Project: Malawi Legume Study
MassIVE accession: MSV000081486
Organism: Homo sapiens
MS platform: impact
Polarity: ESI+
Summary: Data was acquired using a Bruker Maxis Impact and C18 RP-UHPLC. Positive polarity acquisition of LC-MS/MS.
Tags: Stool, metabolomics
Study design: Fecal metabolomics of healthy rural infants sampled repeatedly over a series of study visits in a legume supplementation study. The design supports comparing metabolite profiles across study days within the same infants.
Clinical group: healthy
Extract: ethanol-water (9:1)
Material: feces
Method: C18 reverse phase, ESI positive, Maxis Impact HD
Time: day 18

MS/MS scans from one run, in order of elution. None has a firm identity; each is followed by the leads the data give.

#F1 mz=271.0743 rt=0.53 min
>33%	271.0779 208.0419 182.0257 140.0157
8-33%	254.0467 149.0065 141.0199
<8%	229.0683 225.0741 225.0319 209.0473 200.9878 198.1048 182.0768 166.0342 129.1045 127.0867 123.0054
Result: Likely 3-(Cystein-S-yl)paracetamol, CC(=O)Nc1ccc(O)c(SCC(N)C(=O)O)c1 (C11H14N2O4S, [M+H]+). Confidence 0.73.
Chance of each structure for C11H14N2O4S [M+H]+: 3-(Cystein-S-yl)paracetamol, CC(=O)Nc1ccc(O)c(SCC(N)C(=O)O)c1 (73%); none of these (27%)
Assigned peaks: 127.0867 C6H11N2O+; 140.0157 C6H6NOS+; 182.0257 C8H8NO2S+ from *Sc1cc(NC(C)=O)ccc1O; 208.0419 C10H10NO2S+ (loss of CH5NO2); 225.0319 C9H9N2O3S+ (loss of C2H6O); 254.0467 C11H12NO4S+ (loss of NH3)

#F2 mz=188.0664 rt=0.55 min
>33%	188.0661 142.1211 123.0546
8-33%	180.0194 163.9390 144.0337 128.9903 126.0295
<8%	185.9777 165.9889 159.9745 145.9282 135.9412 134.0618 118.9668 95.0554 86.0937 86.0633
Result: Ion formula probably C6H10N3O4+.

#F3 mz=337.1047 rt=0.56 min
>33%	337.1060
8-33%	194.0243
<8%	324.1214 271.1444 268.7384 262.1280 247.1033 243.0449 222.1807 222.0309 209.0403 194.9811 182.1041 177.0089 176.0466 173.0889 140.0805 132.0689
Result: Ion formula probably C18H18NaO5+. This ion alone may not settle the call.

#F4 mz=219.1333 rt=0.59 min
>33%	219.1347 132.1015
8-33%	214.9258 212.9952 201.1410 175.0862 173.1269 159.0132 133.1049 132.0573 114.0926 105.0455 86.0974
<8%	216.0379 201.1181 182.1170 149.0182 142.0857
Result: [M+H]+ of C9H18N2O4; a weak lead is Serylleucine, CC(C)CC(NC(=O)C(N)CO)C(=O)O or something close to it.

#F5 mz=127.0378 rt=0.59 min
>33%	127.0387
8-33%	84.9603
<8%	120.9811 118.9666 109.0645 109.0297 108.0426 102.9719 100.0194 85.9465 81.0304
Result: Reads as inorganic or metal-containing ion. This scan alone may not settle the call. Confidence 0.77.

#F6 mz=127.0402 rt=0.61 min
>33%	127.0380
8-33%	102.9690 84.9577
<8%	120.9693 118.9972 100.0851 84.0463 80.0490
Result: Reads as inorganic or metal-containing ion. Confidence 0.80.

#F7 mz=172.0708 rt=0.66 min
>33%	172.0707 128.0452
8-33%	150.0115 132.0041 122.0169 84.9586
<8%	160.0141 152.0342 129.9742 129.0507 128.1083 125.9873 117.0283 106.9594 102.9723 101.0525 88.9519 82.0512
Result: Tentatively Metronidazole, Cc1ncc([N+](=O)[O-])n1CCO (C6H9N3O3, [M+H]+). Confidence 0.64.
Chance of each structure for C6H9N3O3 [M+H]+: Metronidazole, Cc1ncc([N+](=O)[O-])n1CCO (64%); 2-(2-methyl-4-nitroimidazol-1-yl)ethanol, Cc1nc([N+](=O)[O-])cn1CCO (7%); none of these (29%)
Assigned peaks: 117.0283 C3H5N2O3+ (loss of C3H5N); 128.0452 C4H6N3O2+ (loss of C2H4O); 172.0707 C6H10N3O3+ precursor

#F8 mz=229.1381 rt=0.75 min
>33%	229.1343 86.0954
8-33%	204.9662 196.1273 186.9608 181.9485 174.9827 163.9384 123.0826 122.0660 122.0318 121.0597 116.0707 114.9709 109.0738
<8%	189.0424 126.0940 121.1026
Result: Unassigned.

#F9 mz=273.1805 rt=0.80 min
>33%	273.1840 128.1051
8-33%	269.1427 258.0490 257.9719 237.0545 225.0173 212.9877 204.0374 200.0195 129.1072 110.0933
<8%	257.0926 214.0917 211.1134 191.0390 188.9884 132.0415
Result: Ion formula probably C13H25N2O4+. This scan alone may not settle the call. Much of the strong signal is not assigned to this ion.

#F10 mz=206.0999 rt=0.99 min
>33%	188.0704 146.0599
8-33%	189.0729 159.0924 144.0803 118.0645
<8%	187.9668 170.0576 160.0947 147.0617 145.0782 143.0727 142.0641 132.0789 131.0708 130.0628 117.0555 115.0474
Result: Small ions: 144.0803 C10H10N+, 118.0645 C8H8N+.

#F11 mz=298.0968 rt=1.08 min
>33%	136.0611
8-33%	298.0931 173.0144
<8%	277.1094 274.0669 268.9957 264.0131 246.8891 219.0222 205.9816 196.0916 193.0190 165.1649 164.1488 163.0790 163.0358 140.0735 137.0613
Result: Tentatively 5'-methylthioadenosine, CSCC1OC(n2cnc3c(N)ncnc32)C(O)C1O (C11H15N5O3S, [M+H]+). This scan alone may not settle the call. Confidence 0.61.
Chance of each structure for C11H15N5O3S [M+H]+: 5'-methylthioadenosine, CSCC1OC(n2cnc3c(N)ncnc32)C(O)C1O (61%); CSC1C(O)C(CO)OC1n1cnc2c(N)ncnc21 (4%); CC1(n2cnc3c(N)ncnc32)OC(CO)C(O)C1S (4%); none of these (31%)
Assigned peaks: 136.0611 C5H6N5+; 219.0222 C10H7N2O2S+ (loss of CH9N3O); 298.0931 C11H16N5O3S+ precursor

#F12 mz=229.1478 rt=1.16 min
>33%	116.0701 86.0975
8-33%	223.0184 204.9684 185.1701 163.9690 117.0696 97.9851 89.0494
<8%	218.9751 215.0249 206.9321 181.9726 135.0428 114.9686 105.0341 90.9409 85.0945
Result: Not annotated.

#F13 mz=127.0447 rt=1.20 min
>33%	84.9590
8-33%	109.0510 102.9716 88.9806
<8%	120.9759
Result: Reads as inorganic or metal-containing ion. Confidence 0.80.

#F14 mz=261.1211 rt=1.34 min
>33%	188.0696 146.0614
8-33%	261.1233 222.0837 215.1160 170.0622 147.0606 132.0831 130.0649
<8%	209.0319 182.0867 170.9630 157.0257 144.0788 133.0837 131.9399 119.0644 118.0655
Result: Ion formula probably C12H18N2NaO3+. Confidence 0.66.
Assigned peaks: 118.0655 C8H8N+; 130.0649 C9H8N+; 144.0788 C8H11NNa+; 157.0257 C8H6NaO2+; 188.0696 C11H10NO2+ (loss of CH8NNaO); 215.1160 C11H16N2NaO+ (loss of CH2O2); 261.1233 C12H18N2NaO3+ precursor

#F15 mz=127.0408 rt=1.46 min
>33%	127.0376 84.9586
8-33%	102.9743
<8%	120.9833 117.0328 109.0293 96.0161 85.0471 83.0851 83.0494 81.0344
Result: Reads as inorganic or metal-containing ion. Confidence 0.80.

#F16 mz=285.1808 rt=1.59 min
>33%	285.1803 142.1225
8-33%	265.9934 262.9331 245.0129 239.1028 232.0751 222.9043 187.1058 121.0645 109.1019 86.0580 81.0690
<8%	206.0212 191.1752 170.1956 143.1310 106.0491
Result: Ion formula probably C14H25N2O4+. Confidence 0.53.
Assigned peaks: 81.0690 C6H9+; 106.0491 C3H8NO3+; 109.1019 C8H13+; 121.0645 C8H9O+; 142.1225 C8H16NO+; 285.1803 C14H25N2O4+ precursor

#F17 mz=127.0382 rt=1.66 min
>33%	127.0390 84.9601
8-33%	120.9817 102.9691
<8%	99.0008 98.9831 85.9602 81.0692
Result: Ion formula probably C6H7O3+. This scan alone may not settle the call.

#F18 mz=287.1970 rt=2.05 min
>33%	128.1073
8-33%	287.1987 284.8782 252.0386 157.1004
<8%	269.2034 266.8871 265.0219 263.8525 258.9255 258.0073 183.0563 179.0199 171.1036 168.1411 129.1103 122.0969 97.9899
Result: Ion formula probably C14H27N2O4+. Confidence 0.52.
Assigned peaks: 122.0969 C8H12N+; 128.1073 C7H14NO+; 157.1004 C12H13+; 287.1987 C14H27N2O4+ precursor

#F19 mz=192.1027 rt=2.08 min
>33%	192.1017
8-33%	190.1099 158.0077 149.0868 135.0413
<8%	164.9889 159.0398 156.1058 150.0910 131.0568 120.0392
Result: Ion formula C11H14NO2+; adduct and structure open. This scan alone may not settle the call.

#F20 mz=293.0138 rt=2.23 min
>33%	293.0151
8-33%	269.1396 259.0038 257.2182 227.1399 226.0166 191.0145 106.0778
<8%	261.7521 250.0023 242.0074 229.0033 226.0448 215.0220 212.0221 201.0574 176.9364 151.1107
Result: Ion formula probably C9H10N4NaO2S2+. This scan alone may not settle the call.

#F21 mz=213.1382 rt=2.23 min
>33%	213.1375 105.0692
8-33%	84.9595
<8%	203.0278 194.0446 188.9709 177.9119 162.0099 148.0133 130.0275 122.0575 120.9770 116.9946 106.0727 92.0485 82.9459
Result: Likely formula C14H16N2 ([M+H]+, ion C14H17N2+). Confidence 0.72.
Chance of each structure for C14H17N2 [M]+: 4-methyl-1-[(2-methylphenyl)methyl]pyridin-1-ium-2-amine, Cc1cc[n+](Cc2ccccc2C)c(N)c1 (13%); 3-methyl-1-[(3-methylphenyl)methyl]pyridin-1-ium-2-amine, Cc1cccc(C[n+]2cccc(C)c2N)c1 (12%); 4-methyl-1-[(3-methylphenyl)methyl]pyridin-1-ium-2-amine, Cc1cccc(C[n+]2ccc(C)cc2N)c1 (12%); none of these (63%)
Assigned peaks: 92.0485 C6H6N+; 105.0692 C8H9+; 213.1375 C14H17N2+ precursor

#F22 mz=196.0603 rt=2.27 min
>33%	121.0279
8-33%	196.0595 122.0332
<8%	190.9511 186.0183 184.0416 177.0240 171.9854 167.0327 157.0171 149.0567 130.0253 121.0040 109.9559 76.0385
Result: Ion formula C9H10NO4+; adduct and structure open. This scan alone may not settle the call. Confidence 0.98.
Assigned peaks: 121.0279 C7H5O2+ (loss of C2H5NO2); 196.0595 C9H10NO4+ precursor

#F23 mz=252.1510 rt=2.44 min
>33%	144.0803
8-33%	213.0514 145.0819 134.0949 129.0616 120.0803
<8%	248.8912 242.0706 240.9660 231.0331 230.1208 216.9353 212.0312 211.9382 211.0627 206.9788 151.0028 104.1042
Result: Ion formula probably C16H18N3+. This scan alone may not settle the call. Confidence 0.87.
Assigned peaks: 120.0803 C8H10N+; 144.0803 C10H10N+

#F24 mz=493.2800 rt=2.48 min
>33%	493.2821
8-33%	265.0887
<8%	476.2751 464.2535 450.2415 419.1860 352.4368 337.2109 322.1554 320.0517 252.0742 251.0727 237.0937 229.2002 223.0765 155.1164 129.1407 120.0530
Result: Ion formula C28H37N4O4+; adduct and structure open. This scan alone may not settle the call.

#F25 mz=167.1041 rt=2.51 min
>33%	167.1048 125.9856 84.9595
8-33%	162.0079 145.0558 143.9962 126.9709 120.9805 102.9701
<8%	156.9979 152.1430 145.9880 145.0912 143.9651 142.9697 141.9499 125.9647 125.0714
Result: Reads as inorganic or metal-containing ion. This scan alone may not settle the call. Confidence 0.74.
